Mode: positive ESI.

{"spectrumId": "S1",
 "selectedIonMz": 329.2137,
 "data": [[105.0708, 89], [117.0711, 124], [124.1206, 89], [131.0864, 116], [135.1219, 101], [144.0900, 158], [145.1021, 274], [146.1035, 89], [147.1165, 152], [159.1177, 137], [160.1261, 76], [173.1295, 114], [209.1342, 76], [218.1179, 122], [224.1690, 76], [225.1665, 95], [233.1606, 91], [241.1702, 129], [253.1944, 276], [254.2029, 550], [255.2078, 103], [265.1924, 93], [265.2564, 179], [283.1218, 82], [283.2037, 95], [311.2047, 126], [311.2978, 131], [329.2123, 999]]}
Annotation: Ion formula probably C21H29O3+. Eluted at 219 s.

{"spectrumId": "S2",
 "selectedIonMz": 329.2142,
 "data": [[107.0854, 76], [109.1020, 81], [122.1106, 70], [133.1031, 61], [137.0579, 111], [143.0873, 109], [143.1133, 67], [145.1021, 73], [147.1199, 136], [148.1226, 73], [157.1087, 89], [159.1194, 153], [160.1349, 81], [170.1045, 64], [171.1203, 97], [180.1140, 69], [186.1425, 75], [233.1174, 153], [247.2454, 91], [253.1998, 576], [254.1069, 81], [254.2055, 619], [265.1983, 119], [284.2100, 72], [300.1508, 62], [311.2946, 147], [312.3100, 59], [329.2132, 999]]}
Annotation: Ion formula C21H29O3+; adduct and structure open. This scan alone may not settle the call. Eluted at 221 s.

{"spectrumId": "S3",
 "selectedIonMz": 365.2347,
 "data": [[107.0888, 130], [115.0518, 95], [119.0867, 200, "C9H11+"], [121.1013, 137, "C9H13+"], [133.1041, 277], [143.0883, 109], [145.1026, 214, "C11H13+"], [147.1142, 107], [159.1187, 245], [161.1356, 100], [169.1010, 112, "C13H13+ (C8H20O5 lost)"], [173.1328, 149, "C13H17+ (C8H16O5 lost)"], [217.2683, 102], [219.1018, 98, "C13H15O3+ (C8H18O2 lost)"], [253.1984, 251], [254.2059, 521], [255.2088, 172], [259.1374, 116], [271.2083, 505, "C19H27O+ (C2H6O4 lost)"], [284.2160, 133], [293.1911, 130, "C21H25O+ (H8O4 lost)"], [303.1965, 123, "C19H27O3+ (C2H6O2 lost)"], [319.1996, 91], [329.2129, 999, "C21H29O3+ (2 H2O lost)"], [330.2290, 130], [337.2132, 193], [347.2201, 782, "C21H31O4+ (H2O lost)"], [348.2340, 245]]}
Annotation: Ion formula probably C21H33O5+. Eluted at 221 s.
Ranked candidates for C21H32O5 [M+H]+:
Tetrahydrocortisone, CC12CCC(O)CC1CCC1C2C(=O)CC2(C)C1CCC2(O)C(=O)CO 0.10
something else 0.90

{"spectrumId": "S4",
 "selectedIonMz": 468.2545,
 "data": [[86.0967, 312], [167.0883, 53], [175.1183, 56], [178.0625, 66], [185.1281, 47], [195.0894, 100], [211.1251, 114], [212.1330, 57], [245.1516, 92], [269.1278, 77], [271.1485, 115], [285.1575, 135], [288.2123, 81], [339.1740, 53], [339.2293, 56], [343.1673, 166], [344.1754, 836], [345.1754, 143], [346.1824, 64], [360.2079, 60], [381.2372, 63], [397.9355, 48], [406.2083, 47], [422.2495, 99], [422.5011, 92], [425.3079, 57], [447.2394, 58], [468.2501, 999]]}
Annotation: Mass differences fit CH2O2 to 422.2495. Fragments with one fitting formula: 86.0967 C5H12N+. Often a marker: 86.0967 (leucine or isoleucine immonium); isomers are possible. Tentative formulas, best first: C23H38N3O5S+, score 0.12. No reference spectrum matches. Eluted at 222 s.

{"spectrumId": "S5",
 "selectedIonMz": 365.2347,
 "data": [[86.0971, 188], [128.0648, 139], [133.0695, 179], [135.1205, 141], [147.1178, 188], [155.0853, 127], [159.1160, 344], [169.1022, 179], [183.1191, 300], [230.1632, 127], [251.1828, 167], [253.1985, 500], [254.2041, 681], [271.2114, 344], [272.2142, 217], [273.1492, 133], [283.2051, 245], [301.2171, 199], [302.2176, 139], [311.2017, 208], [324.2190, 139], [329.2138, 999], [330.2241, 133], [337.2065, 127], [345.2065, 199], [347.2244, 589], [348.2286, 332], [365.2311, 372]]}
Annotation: Mass differences fit H2O to 347.2244, 2 H2O to 329.2138, 3 H2O to 311.2017, CH2O2 + H2O to 301.2171. Fragments with one fitting formula: 86.0971 C5H12N+. Often a marker: 86.0971 (leucine or isoleucine immonium); isomers are possible. No formula scored well. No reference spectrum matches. Eluted at 222 s.

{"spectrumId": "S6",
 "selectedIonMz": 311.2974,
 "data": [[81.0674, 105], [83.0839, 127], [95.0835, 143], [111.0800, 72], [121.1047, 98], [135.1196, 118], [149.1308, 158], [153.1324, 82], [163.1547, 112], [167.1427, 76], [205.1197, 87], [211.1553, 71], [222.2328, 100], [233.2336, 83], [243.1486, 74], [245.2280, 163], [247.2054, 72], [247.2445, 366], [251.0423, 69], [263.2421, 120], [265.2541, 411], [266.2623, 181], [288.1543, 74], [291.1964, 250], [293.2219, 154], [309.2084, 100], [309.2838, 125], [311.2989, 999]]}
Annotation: Mass differences fit C2H6O to 265.2541. Fragments with one fitting formula: 83.0839 C6H11+. No formula scored well. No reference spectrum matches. Eluted at 223 s.

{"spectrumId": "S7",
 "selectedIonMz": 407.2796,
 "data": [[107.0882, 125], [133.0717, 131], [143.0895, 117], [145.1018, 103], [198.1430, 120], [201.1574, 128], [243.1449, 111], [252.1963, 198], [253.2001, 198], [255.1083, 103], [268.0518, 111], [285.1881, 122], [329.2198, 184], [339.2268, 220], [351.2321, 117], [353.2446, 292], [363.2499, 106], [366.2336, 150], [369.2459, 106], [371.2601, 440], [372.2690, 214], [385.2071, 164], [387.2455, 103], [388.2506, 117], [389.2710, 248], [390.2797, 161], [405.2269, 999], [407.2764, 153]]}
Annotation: Ion formula probably C24H39O5+. Much of the strong signal is not assigned to this ion. Eluted at 224 s.

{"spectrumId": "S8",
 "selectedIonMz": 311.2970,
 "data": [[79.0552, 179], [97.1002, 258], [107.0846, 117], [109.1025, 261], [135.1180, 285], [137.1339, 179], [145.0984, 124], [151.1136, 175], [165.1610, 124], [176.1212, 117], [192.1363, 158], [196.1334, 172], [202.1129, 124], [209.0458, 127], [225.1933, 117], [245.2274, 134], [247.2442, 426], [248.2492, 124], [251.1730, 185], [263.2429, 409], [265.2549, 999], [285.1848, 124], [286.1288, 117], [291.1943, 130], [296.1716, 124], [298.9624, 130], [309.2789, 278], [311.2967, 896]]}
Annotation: Mass differences fit C2H6O to 265.2549. Fragments with one fitting formula: 137.1339 C10H17+, 109.1025 C8H13+, 97.1002 C7H13+, 79.0552 C6H7+. No formula scored well. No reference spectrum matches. Eluted at 224 s.

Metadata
Organism: Mus musculus
Mass spectrometer: maXis
Treatment: high-fat diet
Antibiotics: none
Time: 11 months
Strain: C57Bl/6
Material: feces
Extract: ethanol-water (9:1)
Method: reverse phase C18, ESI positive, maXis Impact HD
Health: NASH, HCC, CD8KO
Genotype: Cd8a knockout
Study: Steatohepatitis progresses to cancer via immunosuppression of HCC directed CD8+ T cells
